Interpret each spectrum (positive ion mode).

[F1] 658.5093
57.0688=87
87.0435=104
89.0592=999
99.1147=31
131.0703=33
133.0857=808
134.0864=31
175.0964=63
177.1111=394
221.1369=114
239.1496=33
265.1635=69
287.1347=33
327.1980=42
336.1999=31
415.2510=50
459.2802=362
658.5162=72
Ion C33H72NO11+, likely [M+NH4]+ of C33H68O11; structure open. Class: Organooxygen compounds. Retention 1060 s.
Peak formulas, by exact mass: m/z 57.0688 C4H9+; m/z 87.0435 C4H7O2+; m/z 89.0592 C4H9O2+; m/z 133.0857 C6H13O3+; m/z 175.0964 C8H15O4+; m/z 177.1111 C8H17O4+; m/z 265.1635 C12H25O6+; m/z 459.2802 C20H43O11+; m/z 658.5162 C33H72NO11+ precursor
Chance of each structure for C33H68O11 [M+NH4]+: C13-Alcohol-10-ethoxylate, CCCCCCCCCCCCCOCCOCCOCCOCCOCCOCCOCCOCCOCCOCCO 0.22; CCCCCCCCCCCC(C)OCCOCCOCCOCCOCCOCCOCCOCCOCCOCCO 0.20; CC(C)CCCCCCCCCCOCCOCCOCCOCCOCCOCCOCCOCCOCCOCCO 0.05; other 0.53

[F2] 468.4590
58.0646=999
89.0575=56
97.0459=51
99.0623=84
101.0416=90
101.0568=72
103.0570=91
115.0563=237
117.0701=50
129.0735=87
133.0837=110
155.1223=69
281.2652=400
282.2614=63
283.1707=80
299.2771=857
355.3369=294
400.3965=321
Precursor loses C5H8 to 400.3965. Low-mass fragments fit 58.0646 C3H8N+. Formula: undetermined. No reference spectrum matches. Retention 1067 s.

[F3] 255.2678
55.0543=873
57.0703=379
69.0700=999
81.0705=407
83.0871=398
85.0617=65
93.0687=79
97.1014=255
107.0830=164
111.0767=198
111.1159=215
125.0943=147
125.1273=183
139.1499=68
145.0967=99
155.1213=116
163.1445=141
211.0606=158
Low-mass fragments fit 111.1159 C8H15+, 97.1014 C7H13+, 69.0700 C5H9+, 57.0703 C4H9+, 55.0543 C4H7+. Ranked ion formulas (unconfirmed): C17H35O+ (48% of fragment height). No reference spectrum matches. Retention 1064 s.

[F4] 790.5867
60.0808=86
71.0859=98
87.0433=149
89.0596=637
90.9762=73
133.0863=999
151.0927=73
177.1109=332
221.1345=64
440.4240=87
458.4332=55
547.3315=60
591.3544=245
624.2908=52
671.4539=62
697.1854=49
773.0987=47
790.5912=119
Ion C39H84NO14+, likely [M+NH4]+ of C39H80O14; structure open. Class: Organooxygen compounds. Retention 1062 s.
Peak formulas, by exact mass: m/z 71.0859 C5H11+; m/z 87.0433 C4H7O2+; m/z 89.0596 C4H9O2+; m/z 133.0863 C6H13O3+; m/z 221.1345 C17H17+; m/z 547.3315 C24H51O13+; m/z 790.5912 C39H84NO14+ precursor
Chance of each structure for C39H80O14 [M+NH4]+: CCCCCCCCCCCCCOCCOCCOCCOCCOCCOCCOCCOCCOCCOCCOCCOCCOCCO 0.30; CCCCCCCCCCCC(C)OCCOCCOCCOCCOCCOCCOCCOCCOCCOCCOCCOCCOCCO (in silico) 0.04; CC(C)CCCCCCCCCCOCCOCCOCCOCCOCCOCCOCCOCCOCCOCCOCCOCCOCCO 0.04; other 0.62

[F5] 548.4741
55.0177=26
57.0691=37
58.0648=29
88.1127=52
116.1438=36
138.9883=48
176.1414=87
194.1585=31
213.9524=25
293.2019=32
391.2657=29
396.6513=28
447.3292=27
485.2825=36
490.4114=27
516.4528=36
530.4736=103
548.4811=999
Low-mass fragments fit 116.1438 C7H18N+, 88.1127 C5H14N+, 58.0648 C3H8N+, 57.0691 C4H9+, 55.0177 C3H3O+. Formula: undetermined. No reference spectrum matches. Retention 1051 s.

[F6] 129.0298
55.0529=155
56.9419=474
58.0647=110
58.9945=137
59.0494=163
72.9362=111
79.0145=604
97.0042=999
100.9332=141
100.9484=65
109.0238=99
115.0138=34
Precursor loses CH4O to 97.0042. Formula: undetermined. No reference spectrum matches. Retention 1063 s.

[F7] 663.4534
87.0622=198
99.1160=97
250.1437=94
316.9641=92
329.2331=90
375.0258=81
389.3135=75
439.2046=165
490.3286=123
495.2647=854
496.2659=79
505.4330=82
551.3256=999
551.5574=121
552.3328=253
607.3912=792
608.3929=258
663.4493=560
[M+H]+ of C42H63O4P, probably Tris(2,4-di-tert-butylphenyl)phosphate, CC(C)(C)c1ccc(OP(=O)(Oc2ccc(C(C)(C)C)cc2C(C)(C)C)Oc2ccc(C(C)(C)C)cc2C(C)(C)C)c(C(C)(C)C)c1. A better scan would help confirm this. Retention 1045 s.
Peak formulas, by exact mass: m/z 99.1160 C7H15+; m/z 439.2046 C26H32O4P+; m/z 495.2647 C30H40O4P+; m/z 551.3256 C34H48O4P+; m/z 607.3912 C38H56O4P+; m/z 663.4493 C42H64O4P+ precursor
Chance of each structure for C42H63O4P [M+H]+: Tris(2,4-di-tert-butylphenyl)phosphate, CC(C)(C)c1ccc(OP(=O)(Oc2ccc(C(C)(C)C)cc2C(C)(C)C)Oc2ccc(C(C)(C)C)cc2C(C)(C)C)c(C(C)(C)C)c1 0.73; tris(3,5-ditert-butylphenyl) phosphate, CC(C)(C)c1cc(OP(=O)(Oc2cc(C(C)(C)C)cc(C(C)(C)C)c2)Oc2cc(C(C)(C)C)cc(C(C)(C)C)c2)cc(C(C)(C)C)c1 0.04; other 0.23

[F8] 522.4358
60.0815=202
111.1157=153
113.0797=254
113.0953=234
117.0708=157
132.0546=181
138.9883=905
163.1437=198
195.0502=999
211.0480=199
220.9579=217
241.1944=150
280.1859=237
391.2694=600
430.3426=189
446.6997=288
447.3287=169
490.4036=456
Low-mass fragments fit 163.1437 C7H19N2O2+, 117.0708 C9H9+, 60.0815 C3H10N+. Formula: undetermined. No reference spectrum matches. Retention 1070 s.

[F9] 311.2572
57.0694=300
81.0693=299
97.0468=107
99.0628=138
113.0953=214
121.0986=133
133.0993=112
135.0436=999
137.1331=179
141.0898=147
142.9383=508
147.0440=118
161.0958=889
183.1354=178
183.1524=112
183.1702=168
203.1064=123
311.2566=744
Low-mass fragments fit 137.1331 C10H17+, 57.0694 C4H9+. Formula: undetermined. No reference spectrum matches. Retention 1046 s.

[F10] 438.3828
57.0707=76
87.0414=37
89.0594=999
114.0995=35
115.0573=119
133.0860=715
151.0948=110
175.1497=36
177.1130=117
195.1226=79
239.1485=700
Ion C23H52NO6+, likely [M+NH4]+ of C23H48O6; structure open. Class: Organooxygen compounds. Retention 1057 s.
Peak formulas, by exact mass: m/z 57.0707 C4H9+; m/z 195.1226 C8H19O5+; m/z 239.1485 C10H23O6+
Chance of each structure for C23H48O6 [M+NH4]+: 2-[2-[2-[2-(2-tridecoxyethoxy)ethoxy]ethoxy]ethoxy]ethanol, CCCCCCCCCCCCCOCCOCCOCCOCCOCCO 0.13; CCCCCCCCCCCC(C)OCCOCCOCCOCCOCCO (in silico) 0.08; CCCCCCCC(CCCCC)OCCOCCOCCOCCOCCO 0.03; other 0.76

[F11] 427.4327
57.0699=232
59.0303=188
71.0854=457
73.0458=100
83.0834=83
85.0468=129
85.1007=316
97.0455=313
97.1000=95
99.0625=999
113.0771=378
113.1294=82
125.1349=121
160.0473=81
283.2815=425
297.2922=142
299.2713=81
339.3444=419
Low-mass fragments fit 85.1007 C6H13+, 71.0854 C5H11+, 57.0699 C4H9+. Formula: undetermined. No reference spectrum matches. Retention 1048 s.

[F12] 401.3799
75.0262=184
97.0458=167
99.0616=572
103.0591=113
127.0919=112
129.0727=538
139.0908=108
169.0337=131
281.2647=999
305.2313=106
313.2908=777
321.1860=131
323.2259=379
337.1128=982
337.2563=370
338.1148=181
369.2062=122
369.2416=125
Formula: undetermined. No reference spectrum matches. Retention 1070 s.

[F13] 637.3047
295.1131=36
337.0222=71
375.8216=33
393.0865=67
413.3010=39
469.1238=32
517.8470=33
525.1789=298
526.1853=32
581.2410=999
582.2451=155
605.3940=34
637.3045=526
Precursor loses C4H8 to 581.2410. Formula: undetermined. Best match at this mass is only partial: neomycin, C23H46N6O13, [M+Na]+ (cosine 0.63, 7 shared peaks). Retention 1049 s.

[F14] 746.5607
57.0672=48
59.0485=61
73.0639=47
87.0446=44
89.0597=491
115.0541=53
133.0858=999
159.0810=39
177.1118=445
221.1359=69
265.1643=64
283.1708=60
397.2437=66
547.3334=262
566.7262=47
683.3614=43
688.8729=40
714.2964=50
Tentative composition C37H80NO13+. Retention 1061 s.
Peak formulas, by exact mass: m/z 59.0485 C3H7O+; m/z 73.0639 C4H9O+; m/z 87.0446 C4H7O2+; m/z 89.0597 C4H9O2+; m/z 115.0541 C9H7+; m/z 133.0858 C6H13O3+; m/z 177.1118 C8H17O4+; m/z 265.1643 C12H25O6+; m/z 283.1708 C19H23O2+; m/z 397.2437 C18H37O9+; m/z 547.3334 C24H51O13+
Chance of each structure for C37H76O13 [M+NH4]+: CCCCCCCCCCCCCOCCOCCOCCOCCOCCOCCOCCOCCOCCOCCOCCOCCO 0.16; CCCCCCCCCCCC(C)OCCOCCOCCOCCOCCOCCOCCOCCOCCOCCOCCOCCO (in silico) 0.06; other 0.78

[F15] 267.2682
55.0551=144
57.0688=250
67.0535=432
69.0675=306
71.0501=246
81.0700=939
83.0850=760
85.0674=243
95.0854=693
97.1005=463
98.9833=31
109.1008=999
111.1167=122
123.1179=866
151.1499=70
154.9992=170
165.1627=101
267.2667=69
The ion is C18H35O+. Class: Fatty Acyls. Retention 1042 s.
Peak formulas, by exact mass: m/z 55.0551 C4H7+; m/z 57.0688 C4H9+; m/z 67.0535 C5H7+; m/z 71.0501 C4H7O+; m/z 81.0700 C6H9+; m/z 83.0850 C6H11+; m/z 95.0854 C7H11+; m/z 97.1005 C7H13+; m/z 109.1008 C8H13+; m/z 111.1167 C8H15+; m/z 123.1179 C9H15+; m/z 267.2667 C18H35O+ precursor

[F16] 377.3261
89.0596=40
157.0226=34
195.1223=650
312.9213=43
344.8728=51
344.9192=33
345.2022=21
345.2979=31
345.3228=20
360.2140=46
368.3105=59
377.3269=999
Tentative composition C21H45O5+. A better scan would help confirm this. Retention 1060 s.
Peak formulas, by exact mass: m/z 195.1223 C8H19O5+; m/z 345.2979 C20H41O4+; m/z 377.3269 C21H45O5+ precursor
Chance of each structure for C21H44O5 [M+H]+: 2-[2-[2-(2-tridecoxyethoxy)ethoxy]ethoxy]ethanol, CCCCCCCCCCCCCOCCOCCOCCOCCO 0.31; other 0.69

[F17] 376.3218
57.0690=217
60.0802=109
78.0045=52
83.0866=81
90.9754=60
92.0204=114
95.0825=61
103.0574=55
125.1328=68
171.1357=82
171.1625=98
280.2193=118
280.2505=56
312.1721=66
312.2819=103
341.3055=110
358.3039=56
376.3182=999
Tentative composition C24H42NO2+. Retention 1050 s.

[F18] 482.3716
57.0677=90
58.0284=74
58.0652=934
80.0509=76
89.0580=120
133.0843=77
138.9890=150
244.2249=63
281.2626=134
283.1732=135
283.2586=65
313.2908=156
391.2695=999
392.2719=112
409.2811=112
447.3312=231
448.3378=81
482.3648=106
Tentative composition C24H52NO8+. The call may need more than this one scan. Retention 1045 s.

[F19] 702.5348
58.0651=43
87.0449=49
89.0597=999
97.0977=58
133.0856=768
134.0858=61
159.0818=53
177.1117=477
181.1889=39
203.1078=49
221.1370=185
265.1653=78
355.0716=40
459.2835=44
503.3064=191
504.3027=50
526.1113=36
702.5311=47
Tentative composition C35H76NO12+. Retention 1061 s.
Peak formulas, by exact mass: m/z 87.0449 C4H7O2+; m/z 89.0597 C4H9O2+; m/z 133.0856 C6H13O3+; m/z 159.0818 C11H11O+; m/z 177.1117 C8H17O4+; m/z 203.1078 C13H15O2+; m/z 221.1370 C10H21O5+; m/z 265.1653 C12H25O6+; m/z 459.2835 C20H43O11+; m/z 503.3064 C22H47O12+; m/z 504.3027 C21H46NO12+; m/z 702.5311 C35H76NO12+ precursor
Chance of each structure for C35H72O12 [M+NH4]+: CCCCCCCCCCCCCOCCOCCOCCOCCOCCOCCOCCOCCOCCOCCOCCO 0.26; CCCCCCCCCCCC(C)OCCOCCOCCOCCOCCOCCOCCOCCOCCOCCOCCO (in silico) 0.04; other 0.70

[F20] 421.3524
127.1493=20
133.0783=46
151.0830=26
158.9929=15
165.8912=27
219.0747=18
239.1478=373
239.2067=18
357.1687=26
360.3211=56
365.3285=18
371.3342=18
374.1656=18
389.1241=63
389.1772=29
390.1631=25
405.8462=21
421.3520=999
Tentative composition C23H49O6+. A better scan would help confirm this. Retention 1062 s.
Peak formulas, by exact mass: m/z 127.1493 C9H19+; m/z 239.1478 C10H23O6+; m/z 421.3520 C23H49O6+ precursor
Chance of each structure for C23H48O6 [M+H]+: CCCCCCCCCC(CCC)OCCOCCOCCOCCOCCO 0.14; CC(C)CC(C)CCCC(C)CCOCCOCCOCCOCCOCCO 0.05; 2-[2-[2-[2-(2-tridecoxyethoxy)ethoxy]ethoxy]ethoxy]ethanol, CCCCCCCCCCCCCOCCOCCOCCOCCOCCO 0.05; CCC(CCCCCCOCCOCCOCCOCCOCCO)CC(C)C 0.04; other 0.72

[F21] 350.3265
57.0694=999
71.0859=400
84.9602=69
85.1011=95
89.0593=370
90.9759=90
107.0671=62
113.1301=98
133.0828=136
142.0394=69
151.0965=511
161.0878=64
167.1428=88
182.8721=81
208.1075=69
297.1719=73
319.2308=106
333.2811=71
Ion C19H44NO4+, likely [M+NH4]+ of C19H40O4; structure open. Retention 1050 s.
Peak formulas, by exact mass: m/z 57.0694 C4H9+; m/z 71.0859 C5H11+; m/z 85.1011 C6H13+; m/z 151.0965 C6H15O4+; m/z 167.1428 C11H19O+
Chance of each structure for C19H40O4 [M+NH4]+: 2-[2-(2-tridecoxyethoxy)ethoxy]ethanol, CCCCCCCCCCCCCOCCOCCOCCO 0.48; 2-[2-[2-(2-pentyloctoxy)ethoxy]ethoxy]ethanol, CCCCCCC(CCCCC)COCCOCCOCCO 0.04; 2-[2-(2-tridecan-6-yloxyethoxy)ethoxy]ethanol, CCCCCCCC(CCCCC)OCCOCCOCCO 0.04; other 0.44

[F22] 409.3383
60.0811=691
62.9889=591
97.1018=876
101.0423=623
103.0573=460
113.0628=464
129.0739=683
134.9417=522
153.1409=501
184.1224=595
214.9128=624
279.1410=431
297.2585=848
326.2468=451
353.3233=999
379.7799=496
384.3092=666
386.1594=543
Low-mass fragments fit 97.1018 C7H13+, 60.0811 C3H10N+. Formula: undetermined. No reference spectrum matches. Retention 1068 s.

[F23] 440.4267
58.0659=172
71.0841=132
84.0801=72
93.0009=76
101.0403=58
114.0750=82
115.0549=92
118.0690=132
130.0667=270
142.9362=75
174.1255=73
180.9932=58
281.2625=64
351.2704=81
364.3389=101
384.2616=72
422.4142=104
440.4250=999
Precursor loses H2O to 422.4142. Low-mass fragments fit 115.0549 C9H7+, 84.0801 C5H10N+, 58.0659 C3H8N+. Formula: undetermined. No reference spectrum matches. Retention 1041 s.

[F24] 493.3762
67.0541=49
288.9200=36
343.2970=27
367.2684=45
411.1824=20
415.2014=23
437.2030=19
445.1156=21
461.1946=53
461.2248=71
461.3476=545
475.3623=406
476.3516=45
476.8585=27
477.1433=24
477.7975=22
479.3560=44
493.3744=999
Precursor loses H2O to 475.3623, CH4O to 461.3476. Ranked ion formulas (unconfirmed): C26H53O8+ (45% of fragment height); C27H49N4O4+ (48% of fragment height). The first would be C26H52O8 as [M+H]+. If C26H53O8+: assigned ions: 479.3560 C25H51O8+, 475.3623 C26H51O7+, 461.3476 C25H49O7+, 367.2684 C18H39O7+, 67.0541 C5H7+. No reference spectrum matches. Retention 1054 s.

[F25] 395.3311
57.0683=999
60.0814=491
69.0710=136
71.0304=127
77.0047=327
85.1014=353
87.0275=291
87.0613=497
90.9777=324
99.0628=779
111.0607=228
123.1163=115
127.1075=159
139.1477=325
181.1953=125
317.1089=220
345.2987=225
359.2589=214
Low-mass fragments fit 139.1477 C10H19+, 85.1014 C6H13+, 69.0710 C5H9+, 60.0814 C3H10N+. Formula: undetermined. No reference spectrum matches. Retention 1051 s.

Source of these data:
Acquired on: 6545 Q-TOF LC/MS
This injection: run type: blank
Title: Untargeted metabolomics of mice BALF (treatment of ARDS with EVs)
